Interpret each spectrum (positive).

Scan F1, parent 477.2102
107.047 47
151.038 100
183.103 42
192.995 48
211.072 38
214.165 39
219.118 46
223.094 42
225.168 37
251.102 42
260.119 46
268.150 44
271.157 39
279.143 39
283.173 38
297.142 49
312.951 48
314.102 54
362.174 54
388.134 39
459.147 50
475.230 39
Ion formula probably C25H33O9+. A better scan would help confirm this. Much of the strong signal is not assigned to this ion. RT = 3.4 min

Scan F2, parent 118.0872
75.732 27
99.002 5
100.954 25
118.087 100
The ion is C5H12NO2+. RT = 3.4 min

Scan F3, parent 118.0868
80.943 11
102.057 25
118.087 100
The ion is C5H12NO2+. A better scan would help confirm this. RT = 3.4 min

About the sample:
Organism or sample type: Homo sapiens
Mass spectrometer: maXis
Material: skin swab, Arm
Clinical group: healthy
Time: week 5.5
Method: C18 positive ESI, maXis Q-TOF
Treatment: common beauty products applied
Data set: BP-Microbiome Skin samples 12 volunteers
